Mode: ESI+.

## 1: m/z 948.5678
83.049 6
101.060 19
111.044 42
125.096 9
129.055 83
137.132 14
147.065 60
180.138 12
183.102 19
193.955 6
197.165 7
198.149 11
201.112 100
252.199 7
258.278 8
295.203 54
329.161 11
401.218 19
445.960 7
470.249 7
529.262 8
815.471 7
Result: By mass alone: 147.065 C6H11O4+, 137.132 C10H17+, 129.055 C6H9O3+, 111.044 C6H7O2+, 101.060 C5H9O2+, 83.049 C5H7O+. Elutes at 5.7 min.

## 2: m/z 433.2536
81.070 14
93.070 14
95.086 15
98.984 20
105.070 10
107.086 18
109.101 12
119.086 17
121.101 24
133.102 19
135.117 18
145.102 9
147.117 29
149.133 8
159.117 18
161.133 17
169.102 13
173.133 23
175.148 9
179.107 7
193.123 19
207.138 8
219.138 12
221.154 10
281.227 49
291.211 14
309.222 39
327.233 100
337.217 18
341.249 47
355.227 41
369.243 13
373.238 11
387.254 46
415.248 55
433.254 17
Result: By mass alone: 173.133 C13H17+, 169.102 C13H13+, 161.133 C12H17+, 159.117 C12H15+, 149.133 C11H17+, 147.117 C11H15+, 145.102 C11H13+, 135.117 C10H15+, 133.102 C10H13+, 121.101 C9H13+, 119.086 C9H11+, 109.101 C8H13+, 107.086 C8H11+, 105.070 C8H9+, 95.086 C7H11+, 93.070 C7H9+, 81.070 C6H9+. Elutes at 5.7 min.

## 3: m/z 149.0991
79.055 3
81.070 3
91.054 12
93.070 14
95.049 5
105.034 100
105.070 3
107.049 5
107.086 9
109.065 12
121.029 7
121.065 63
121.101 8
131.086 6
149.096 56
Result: Ion C10H13O+, likely [M+H]+ of C10H12O; structure open. Elutes at 5.7 min.
Assigned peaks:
- 91.054 = C7H7+ loss of C3H6O
- 93.070 = C7H9+ loss of C3H4O
- 95.049 = C6H7O+ loss of C4H6
- 105.034 = C7H5O+ loss of C3H8
- 107.049 = C7H7O+ loss of C3H6
- 107.086 = C8H11+ loss of C2H2O
- 109.065 = C7H9O+ loss of C3H4
- 121.065 = C8H9O+ loss of C2H4
- 121.101 = C9H13+ loss of CO
- 131.086 = C10H11+ loss of H2O
- 149.096 = C10H13O+ precursor

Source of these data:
Organism listed for the study: Homo sapiens
Acquired on: Q Exactive
Study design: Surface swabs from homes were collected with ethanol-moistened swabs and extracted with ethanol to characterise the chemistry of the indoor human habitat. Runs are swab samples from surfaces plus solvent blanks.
Setting: house
Material: surface swab
Extract: ethanol
Dataset: Homechem LCMS data
Accession: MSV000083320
